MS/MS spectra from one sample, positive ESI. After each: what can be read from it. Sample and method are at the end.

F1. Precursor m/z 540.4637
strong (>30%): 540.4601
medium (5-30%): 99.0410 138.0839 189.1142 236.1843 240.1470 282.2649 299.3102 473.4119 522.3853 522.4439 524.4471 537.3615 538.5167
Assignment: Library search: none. No confident formula. RT = 8.5 min

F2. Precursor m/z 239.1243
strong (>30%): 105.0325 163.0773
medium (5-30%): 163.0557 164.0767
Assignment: Ion formula probably C13H19O4+. A better scan would help confirm this. Much of the strong signal is not assigned to this ion. RT = 8.6 min

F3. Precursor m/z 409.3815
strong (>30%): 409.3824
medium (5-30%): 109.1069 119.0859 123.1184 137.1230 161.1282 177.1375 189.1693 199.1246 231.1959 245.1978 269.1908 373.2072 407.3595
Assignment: Ion formula probably C30H49+. This ion alone may not settle the call. Much of the strong signal is not assigned to this ion. RT = 9.2 min

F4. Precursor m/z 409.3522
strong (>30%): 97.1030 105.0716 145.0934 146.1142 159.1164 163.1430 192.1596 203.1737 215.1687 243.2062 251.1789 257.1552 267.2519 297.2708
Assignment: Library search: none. No confident formula. Low-mass fragments fit 163.1430 C7H19N2O2+, 97.1030 C7H13+. RT = 9.2 min

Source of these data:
Source: Homo sapiens
Mass spectrometer: maXis
Preparation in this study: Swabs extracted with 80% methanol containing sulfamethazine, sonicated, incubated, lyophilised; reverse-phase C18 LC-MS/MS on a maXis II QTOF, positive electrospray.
Sample metadata: clinical group: deceased; method: reverse phase C18, positive ESI, maXis II; material: skin swab; treatment: decomposition of donor body outdoors; extract: 80% methanol
Data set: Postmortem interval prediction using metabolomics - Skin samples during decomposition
